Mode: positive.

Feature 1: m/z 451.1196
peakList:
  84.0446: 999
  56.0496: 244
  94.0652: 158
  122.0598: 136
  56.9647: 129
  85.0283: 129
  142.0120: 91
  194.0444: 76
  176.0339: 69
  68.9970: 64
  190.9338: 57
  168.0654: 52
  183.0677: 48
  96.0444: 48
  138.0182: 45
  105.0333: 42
Best ion formula, uncertain: C16H23N2O13+. Confidence 0.51. Collision energy 80.
Assigned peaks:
- 56.0496: C3H6N+
- 68.9970: C3HO2+
- 84.0446: C4H6NO+
- 85.0283: C4H5O2+
- 94.0652: C6H8N+
- 96.0444: C5H6NO+
- 105.0333: C7H5O+
- 122.0598: C7H8NO+
- 138.0182: C6H4NO3+
- 168.0654: C8H10NO3+
- 176.0339: C9H6NO3+
- 194.0444: C9H8NO4+
Structure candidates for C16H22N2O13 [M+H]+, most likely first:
- beta-citryl-Glu-Glu, O=C(O)CCC(NC(=O)C(CCC(=O)O)NC(=O)C(O)(CC(=O)O)CC(=O)O)C(=O)O (0.29)
- none of these (0.71)

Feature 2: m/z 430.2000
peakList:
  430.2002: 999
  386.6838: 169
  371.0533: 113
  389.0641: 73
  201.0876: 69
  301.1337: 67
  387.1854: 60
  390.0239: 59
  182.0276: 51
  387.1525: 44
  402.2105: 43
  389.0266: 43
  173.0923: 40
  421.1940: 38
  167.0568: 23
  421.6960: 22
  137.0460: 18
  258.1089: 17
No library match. No confident formula. Small ions: 173.0923 C7H13N2O3+, 167.0568 C6H7N4O2+, 137.0460 C5H5N4O+. Collision energy 15.

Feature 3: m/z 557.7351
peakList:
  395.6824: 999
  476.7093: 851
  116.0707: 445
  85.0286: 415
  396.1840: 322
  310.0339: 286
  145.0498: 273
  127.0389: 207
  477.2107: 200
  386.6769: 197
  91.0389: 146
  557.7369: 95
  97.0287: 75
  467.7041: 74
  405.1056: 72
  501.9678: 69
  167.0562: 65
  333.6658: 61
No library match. No confident formula. Precursor loses C6H10O5 to 395.6824. Small ions: 167.0562 C6H7N4O2+, 145.0498 C6H9O4+, 127.0389 C6H7O3+, 116.0707 C5H10NO2+, 97.0287 C5H5O2+, 91.0389 C3H7O3+, 85.0286 C4H5O2+. Collision energy 20.

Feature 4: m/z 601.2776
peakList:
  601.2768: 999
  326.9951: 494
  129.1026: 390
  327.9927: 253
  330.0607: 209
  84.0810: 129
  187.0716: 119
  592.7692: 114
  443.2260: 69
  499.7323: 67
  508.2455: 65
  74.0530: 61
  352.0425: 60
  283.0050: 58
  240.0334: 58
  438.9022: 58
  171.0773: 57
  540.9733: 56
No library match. No confident formula. Small ions: 129.1026 C6H13N2O+, 84.0810 C5H10N+. Commonly read as 84.0810 (lysine or pipecolate immonium), though other structures fit. Collision energy 25.

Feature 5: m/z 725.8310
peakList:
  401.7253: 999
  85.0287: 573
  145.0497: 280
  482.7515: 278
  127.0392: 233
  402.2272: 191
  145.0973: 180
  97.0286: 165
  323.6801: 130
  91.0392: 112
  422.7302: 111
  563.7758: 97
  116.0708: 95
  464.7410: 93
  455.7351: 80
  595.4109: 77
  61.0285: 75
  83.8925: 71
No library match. No confident formula. Precursor loses C12H20O10 to 401.7253. Small ions: 145.0973 C6H13N2O2+, 145.0497 C6H9O4+, 127.0392 C6H7O3+, 116.0708 C5H10NO2+, 97.0286 C5H5O2+, 91.0392 C3H7O3+, 85.0287 C4H5O2+, 61.0285 C2H5O2+. Collision energy 25.

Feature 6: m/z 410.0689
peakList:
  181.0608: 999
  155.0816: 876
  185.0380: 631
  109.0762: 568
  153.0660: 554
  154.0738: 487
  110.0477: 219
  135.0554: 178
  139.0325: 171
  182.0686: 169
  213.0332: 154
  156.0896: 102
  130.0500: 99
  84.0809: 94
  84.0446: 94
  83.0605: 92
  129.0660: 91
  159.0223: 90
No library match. Tentative formulas, best first: C13H20N3O8S2+ (100% of fragment height). If right, neutral C13H19N3O8S2, [M+H]+. Assuming C13H20N3O8S2+: fragment formulas: 213.0332 C8H9N2O3S+, 185.0380 C7H9N2O2S+, 181.0608 C8H9N2O3+, 155.0816 C7H11N2O2+, 153.0660 C7H9N2O2+, 139.0325 C6H7N2S+, 135.0554 C7H7N2O+, 130.0500 C5H8NO3+, 129.0660 C5H9N2O2+, 109.0762 C6H9N2+, 84.0809 C5H10N+, 84.0446 C4H6NO+, 83.0605 C4H7N2+. Collision energy 50.

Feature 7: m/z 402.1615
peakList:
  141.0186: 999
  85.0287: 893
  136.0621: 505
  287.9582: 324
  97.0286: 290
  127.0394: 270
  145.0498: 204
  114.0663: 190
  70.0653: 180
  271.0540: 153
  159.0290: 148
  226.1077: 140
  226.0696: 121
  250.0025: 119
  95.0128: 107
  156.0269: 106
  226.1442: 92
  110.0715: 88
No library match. No confident formula. Small ions: 159.0290 C6H7O5+, 145.0498 C6H9O4+, 141.0186 C6H5O4+, 136.0621 C5H6N5+, 127.0394 C6H7O3+, 114.0663 C4H8N3O+, 110.0715 C5H8N3+, 97.0286 C5H5O2+, 95.0128 C5H3O2+, 85.0287 C4H5O2+, 70.0653 C4H8N+. Commonly read as 136.0621 (protonated adenine), 70.0653 (proline immonium), though other structures fit. Collision energy 40.

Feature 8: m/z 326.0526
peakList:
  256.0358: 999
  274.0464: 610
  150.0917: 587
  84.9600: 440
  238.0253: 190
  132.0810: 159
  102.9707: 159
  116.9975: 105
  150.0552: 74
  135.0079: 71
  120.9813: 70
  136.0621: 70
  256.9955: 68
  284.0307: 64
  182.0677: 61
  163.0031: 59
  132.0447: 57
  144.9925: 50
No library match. No confident formula. Small ions: 150.0917 C9H12NO+, 132.0810 C9H10N+. Collision energy 40.

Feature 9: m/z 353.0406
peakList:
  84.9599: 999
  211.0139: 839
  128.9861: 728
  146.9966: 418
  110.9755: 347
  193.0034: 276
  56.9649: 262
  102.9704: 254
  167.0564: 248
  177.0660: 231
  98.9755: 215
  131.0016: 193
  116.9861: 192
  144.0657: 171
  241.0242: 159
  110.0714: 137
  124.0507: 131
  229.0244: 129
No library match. No confident formula. Small ions: 167.0564 C6H7N4O2+, 144.0657 C6H10NO3+, 124.0507 C5H6N3O+, 110.0714 C5H8N3+. Collision energy 50.

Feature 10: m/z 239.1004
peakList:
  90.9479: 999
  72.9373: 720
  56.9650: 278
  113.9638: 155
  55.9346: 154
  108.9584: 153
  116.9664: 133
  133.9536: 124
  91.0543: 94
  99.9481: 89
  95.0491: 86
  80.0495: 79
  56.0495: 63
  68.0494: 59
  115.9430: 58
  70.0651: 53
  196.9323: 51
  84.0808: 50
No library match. No confident formula. Small ions: 95.0491 C6H7O+, 80.0495 C5H6N+, 70.0651 C4H8N+, 68.0494 C4H6N+, 56.0495 C3H6N+. Collision energy 80.

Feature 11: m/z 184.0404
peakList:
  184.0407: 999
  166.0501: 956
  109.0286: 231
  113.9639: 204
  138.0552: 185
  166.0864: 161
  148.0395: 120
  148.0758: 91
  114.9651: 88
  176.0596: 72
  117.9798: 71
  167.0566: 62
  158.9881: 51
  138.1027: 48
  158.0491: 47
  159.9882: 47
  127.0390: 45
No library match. No confident formula. Collision energy 20.

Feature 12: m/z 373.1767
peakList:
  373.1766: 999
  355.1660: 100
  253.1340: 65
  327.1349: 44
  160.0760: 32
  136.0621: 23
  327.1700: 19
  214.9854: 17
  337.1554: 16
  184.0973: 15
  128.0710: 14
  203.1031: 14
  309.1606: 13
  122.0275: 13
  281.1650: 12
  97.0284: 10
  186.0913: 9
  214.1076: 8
Best ion formula, uncertain: C20H25N2O5+. Confidence 0.81. Collision energy 30.
Assigned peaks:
- 97.0284: C5H5O2+
- 128.0710: C6H10NO2+
- 160.0760: C10H10NO+
- 184.0973: C9H14NO3+ (loss of C11H11NO2)
- 186.0913: C12H12NO+ (loss of C8H13NO4)
- 203.1031: C8H15N2O4+ (loss of C12H10O)
- 214.1076: C10H16NO4+ (loss of C10H9NO)
- 253.1340: C16H17N2O+ (loss of C4H8O4)
- 281.1650: C18H21N2O+ (loss of C2H4O4)
- 309.1606: C19H21N2O2+ (loss of CH2O2 + H2O)
- 327.1349: C18H19N2O4+ (loss of C2H6O)
- 327.1700: C19H23N2O3+ (loss of CH2O2)
- 337.1554: C20H21N2O3+ (loss of 2 H2O)
- 355.1660: C20H23N2O4+ (loss of H2O)
- 373.1766: precursor

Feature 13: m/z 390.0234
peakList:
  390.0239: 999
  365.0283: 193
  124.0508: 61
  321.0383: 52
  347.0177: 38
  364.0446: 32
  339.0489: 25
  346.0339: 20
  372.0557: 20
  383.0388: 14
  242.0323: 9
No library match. No confident formula. Precursor loses HNCO to 347.0177, CO2 to 346.0339. Small ions: 124.0508 C5H6N3O+. Collision energy 20.

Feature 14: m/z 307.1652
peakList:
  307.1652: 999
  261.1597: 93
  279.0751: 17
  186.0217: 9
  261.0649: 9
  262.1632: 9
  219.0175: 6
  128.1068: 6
The ion is C16H23N2O4+. This scan alone may not settle the call. Confidence 0.97. Collision energy 25.
Assigned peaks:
- 128.1068: C7H14NO+ (loss of C9H9NO3)
- 261.1597: C15H21N2O2+ (loss of CH2O2)
- 307.1652: precursor

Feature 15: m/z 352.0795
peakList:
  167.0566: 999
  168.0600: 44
Reads as siloxane background ion. Confidence 0.95. Collision energy 20.

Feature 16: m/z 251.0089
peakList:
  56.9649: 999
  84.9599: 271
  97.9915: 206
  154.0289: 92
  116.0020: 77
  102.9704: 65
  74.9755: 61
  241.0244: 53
Reads as calcium adduct ion (CaC7H7N4O4+). Confidence 0.64. Collision energy 60.

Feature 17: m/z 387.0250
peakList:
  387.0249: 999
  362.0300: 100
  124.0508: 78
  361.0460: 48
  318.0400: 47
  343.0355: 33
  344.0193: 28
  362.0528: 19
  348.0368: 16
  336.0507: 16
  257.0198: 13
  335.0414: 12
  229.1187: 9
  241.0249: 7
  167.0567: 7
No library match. No confident formula. Precursor loses HNCO to 344.0193, CO2 to 343.0355. Small ions: 167.0567 C6H7N4O2+, 124.0508 C5H6N3O+. Collision energy 20.

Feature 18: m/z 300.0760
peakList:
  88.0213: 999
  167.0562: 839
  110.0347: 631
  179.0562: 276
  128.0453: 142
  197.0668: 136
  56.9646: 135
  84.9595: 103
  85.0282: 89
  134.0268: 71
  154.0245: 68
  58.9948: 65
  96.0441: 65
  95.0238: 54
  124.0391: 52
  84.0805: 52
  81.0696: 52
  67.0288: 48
C10H14N5O4S+; most likely C10H13N5O4S as [M+H]+. No structure assigned. Confidence 0.82. Collision energy 50.
Assigned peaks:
- 58.9948: C2H3S+
- 67.0288: C3H3N2+
- 81.0696: C6H9+
- 84.0805: C5H10N+
- 85.0282: C4H5O2+
- 88.0213: C3H6NS+
- 95.0238: C4H3N2O+
- 96.0441: C5H6NO+
- 110.0347: C4H4N3O+ (loss of C6H10N2O3S)
- 124.0391: C6H6NO2+ (loss of C4H8N4O2S)
- 128.0453: C4H6N3O2+ (loss of C6H8N2O2S)
- 134.0268: C4H8NO2S+ (loss of C6H6N4O2)
- 154.0245: C5H4N3O3+ (loss of C5H10N2OS)
- 167.0562: C6H7N4O2+ (loss of C4H7NO2S)
- 179.0562: C7H7N4O2+ (loss of C3H7NO2S)
- 197.0668: C7H9N4O3+ (loss of C3H5NOS)

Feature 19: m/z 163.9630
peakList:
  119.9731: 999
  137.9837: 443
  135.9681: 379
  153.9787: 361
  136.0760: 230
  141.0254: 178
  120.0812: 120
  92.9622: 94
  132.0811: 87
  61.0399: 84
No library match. No confident formula. Precursor loses CO to 135.9681, CO2 to 119.9731. Collision energy 20.

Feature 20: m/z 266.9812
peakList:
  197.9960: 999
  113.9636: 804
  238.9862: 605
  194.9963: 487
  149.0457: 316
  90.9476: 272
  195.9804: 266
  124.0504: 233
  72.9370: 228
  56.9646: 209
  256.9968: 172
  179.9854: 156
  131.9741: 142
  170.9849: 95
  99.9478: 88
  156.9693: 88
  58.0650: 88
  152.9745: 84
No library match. No confident formula. Precursor loses CO to 238.9862. Small ions: 58.0650 C3H8N+. Collision energy 50.

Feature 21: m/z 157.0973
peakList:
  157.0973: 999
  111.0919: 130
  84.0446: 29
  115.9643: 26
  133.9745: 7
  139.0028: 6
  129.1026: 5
C7H13N2O2+; most likely C7H12N2O2 as [M+H]+. No structure assigned. Confidence 0.83. Collision energy 10.
Assigned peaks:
- 84.0446: C4H6NO+ (loss of C3H7NO)
- 111.0919: C6H11N2+ (loss of CH2O2)
- 129.1026: C6H13N2O+ (loss of CO)
- 157.0973: precursor
Structure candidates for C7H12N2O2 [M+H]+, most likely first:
- 2-ethyl-1,4,5,6-tetrahydropyrimidine-6-carboxylic acid, CCC1=NCCC(C(=O)O)N1 (0.09)
- 4-Homoectoine, CC1=NCCCC(C(=O)O)N1 (0.07)
- 2-(3,4-dihydro-2H-pyrrol-5-ylamino)propanoic acid, CC(NC1=NCCC1)C(=O)O (0.05)
- none of these (0.79)

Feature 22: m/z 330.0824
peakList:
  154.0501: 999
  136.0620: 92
C13H16NO9+; most likely C13H15NO9 as [M+H]+. No structure assigned. Confidence 0.80. Collision energy 30.
Assigned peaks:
- 154.0501: C7H8NO3+ (loss of C6H8O6)

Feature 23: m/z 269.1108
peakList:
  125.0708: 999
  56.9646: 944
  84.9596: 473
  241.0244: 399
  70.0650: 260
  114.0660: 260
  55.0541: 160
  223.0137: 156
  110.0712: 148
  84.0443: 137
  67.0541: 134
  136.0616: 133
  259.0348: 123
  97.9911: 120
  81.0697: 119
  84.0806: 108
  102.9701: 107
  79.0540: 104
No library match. No confident formula. Small ions: 136.0616 C5H6N5+, 125.0708 C6H9N2O+, 114.0660 C4H8N3O+, 110.0712 C5H8N3+, 84.0806 C5H10N+, 84.0443 C4H6NO+, 81.0697 C6H9+, 79.0540 C6H7+, 70.0650 C4H8N+, 67.0541 C5H7+, 55.0541 C4H7+. Commonly read as 70.0650 (proline immonium), though other structures fit. Collision energy 50.

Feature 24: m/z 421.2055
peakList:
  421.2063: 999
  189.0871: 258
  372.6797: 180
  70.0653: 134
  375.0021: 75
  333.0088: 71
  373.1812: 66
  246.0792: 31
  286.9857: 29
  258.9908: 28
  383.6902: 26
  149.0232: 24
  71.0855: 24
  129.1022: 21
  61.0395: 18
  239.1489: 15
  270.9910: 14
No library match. No confident formula. Small ions: 149.0232 C8H5O3+, 129.1022 C6H13N2O+, 71.0855 C5H11+, 70.0653 C4H8N+. Commonly read as 70.0653 (proline immonium), though other structures fit. Collision energy 20.

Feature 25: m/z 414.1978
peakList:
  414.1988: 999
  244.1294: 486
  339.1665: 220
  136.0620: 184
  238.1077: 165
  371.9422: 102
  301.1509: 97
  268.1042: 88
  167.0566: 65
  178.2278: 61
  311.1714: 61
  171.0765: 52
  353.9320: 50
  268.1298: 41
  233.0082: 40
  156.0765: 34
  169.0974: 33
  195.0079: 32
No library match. No confident formula. Precursor loses C2H5NO2 to 339.1665. Small ions: 171.0765 C7H11N2O3+, 169.0974 C8H13N2O2+, 167.0566 C6H7N4O2+, 136.0620 C5H6N5+. Commonly read as 136.0620 (protonated adenine), though other structures fit. Collision energy 20.

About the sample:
Source given for the study: Homo sapiens
Title: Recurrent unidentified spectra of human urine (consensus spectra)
